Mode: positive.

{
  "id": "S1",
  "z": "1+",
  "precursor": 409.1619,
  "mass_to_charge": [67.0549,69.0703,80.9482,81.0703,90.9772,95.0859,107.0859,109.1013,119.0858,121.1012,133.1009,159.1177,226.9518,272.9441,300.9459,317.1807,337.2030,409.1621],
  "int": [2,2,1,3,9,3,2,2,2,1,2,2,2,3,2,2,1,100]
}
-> Low-mass fragments fit 159.1177 C12H15+, 133.1009 C10H13+, 121.1012 C9H13+, 119.0858 C9H11+, 109.1013 C8H13+, 107.0859 C8H11+, 95.0859 C7H11+, 81.0703 C6H9+, 69.0703 C5H9+, 67.0549 C5H7+. RT 8.9 min. Collision energy 40.

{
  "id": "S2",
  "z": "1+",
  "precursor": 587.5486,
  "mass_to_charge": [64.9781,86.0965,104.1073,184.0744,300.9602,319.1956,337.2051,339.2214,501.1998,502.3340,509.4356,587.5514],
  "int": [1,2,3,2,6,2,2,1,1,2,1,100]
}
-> Low-mass fragments fit 104.1073 C5H14NO+, 86.0965 C5H12N+. Possible markers: 104.1073 (choline). RT 8.9 min. Collision energy 40.

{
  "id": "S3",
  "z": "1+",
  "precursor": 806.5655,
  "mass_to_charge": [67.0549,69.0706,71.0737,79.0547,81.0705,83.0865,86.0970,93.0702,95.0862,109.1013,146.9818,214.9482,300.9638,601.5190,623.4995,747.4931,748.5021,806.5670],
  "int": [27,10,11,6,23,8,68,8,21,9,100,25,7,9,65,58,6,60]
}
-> Ion C44H82NNaO8P+, likely [M+Na]+ of C44H82NO8P; structure open. Likely class: Glycerophospholipids. Estimated probability 0.82. RT 8.9 min. Collision energy 40.
Peaks:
  67.0549 C5H7+
  69.0706 C5H9+
  79.0547 C6H7+
  81.0705 C6H9+
  83.0865 C6H11+
  86.0970 C5H12N+
  93.0702 C7H9+
  95.0862 C7H11+
  109.1013 C8H13+
  146.9818 C2H5NaO4P+
  747.4931 C41H73NaO8P+ (C3H9N lost)
  806.5670 precursor

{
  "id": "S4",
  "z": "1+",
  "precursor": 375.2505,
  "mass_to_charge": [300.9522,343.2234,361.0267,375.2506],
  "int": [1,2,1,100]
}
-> Tentative composition C21H36NaO4+. May be an in-source fragment. RT 8.9 min. Collision energy 40.

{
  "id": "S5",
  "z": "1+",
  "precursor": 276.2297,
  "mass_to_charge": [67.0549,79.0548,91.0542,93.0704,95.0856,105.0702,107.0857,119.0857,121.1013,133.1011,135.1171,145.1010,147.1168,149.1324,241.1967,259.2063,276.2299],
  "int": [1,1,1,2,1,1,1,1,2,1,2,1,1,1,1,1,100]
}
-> Tentatively the lipid FA 16:1 amide (C16H31NO, [M+Na]+). Another ion of the same compound would help confirm this. Estimated probability 0.70. RT 8.9 min. Collision energy 40.
Peaks:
  67.0549 C5H7+
  79.0548 C6H7+
  91.0542 C7H7+
  93.0704 C7H9+
  95.0856 C7H11+
  105.0702 C8H9+
  107.0857 C8H11+
  119.0857 C9H11+
  121.1013 C9H13+
  133.1011 C10H13+
  135.1171 C10H15+
  147.1168 C11H15+
  149.1324 C11H17+
  276.2299 precursor

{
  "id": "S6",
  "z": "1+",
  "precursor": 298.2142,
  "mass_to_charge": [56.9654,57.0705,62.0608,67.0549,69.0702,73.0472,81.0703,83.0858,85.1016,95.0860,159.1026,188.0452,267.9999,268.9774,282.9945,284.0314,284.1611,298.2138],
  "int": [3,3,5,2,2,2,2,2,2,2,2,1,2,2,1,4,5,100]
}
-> Tentative composition C18H29NNaO+. Another ion of the same compound would help confirm this. Estimated probability 0.86. RT 8.8 min. Collision energy 40.
Peaks:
  57.0705 C4H9+
  62.0608 C2H8NO+
  67.0549 C5H7+
  69.0702 C5H9+
  81.0703 C6H9+
  83.0858 C6H11+
  85.1016 C6H13+
  95.0860 C7H11+
  298.2138 precursor

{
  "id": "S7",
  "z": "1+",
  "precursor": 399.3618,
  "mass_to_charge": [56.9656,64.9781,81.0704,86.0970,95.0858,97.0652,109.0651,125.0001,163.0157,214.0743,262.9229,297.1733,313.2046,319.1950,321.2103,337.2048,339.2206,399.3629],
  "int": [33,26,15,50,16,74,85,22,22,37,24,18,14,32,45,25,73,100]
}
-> Low-mass fragments fit 109.0651 C7H9O+, 97.0652 C6H9O+, 95.0858 C7H11+, 86.0970 C5H12N+, 81.0704 C6H9+. The spectrum may be mixed. RT 8.8 min. Collision energy 40.

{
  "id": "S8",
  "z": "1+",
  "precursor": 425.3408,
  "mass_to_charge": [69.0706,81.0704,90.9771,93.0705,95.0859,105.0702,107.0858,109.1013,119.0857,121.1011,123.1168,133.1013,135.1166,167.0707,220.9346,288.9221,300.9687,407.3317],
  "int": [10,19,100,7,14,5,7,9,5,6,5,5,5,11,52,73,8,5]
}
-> Tentative composition C29H45O2+. The call may need more than this one scan. Some main peaks are unassigned, so the spectrum may be mixed. The spectrum may be mixed. RT 8.8 min. Collision energy 40.

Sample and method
Source: Triticum aestivum
Mass spectrometer: Thermo Q Exactive HF-X Orbitrap
Method: positive polarity, C18
Material: grain
Extract: 80% methanol
Strain: Zhoumai 22
Run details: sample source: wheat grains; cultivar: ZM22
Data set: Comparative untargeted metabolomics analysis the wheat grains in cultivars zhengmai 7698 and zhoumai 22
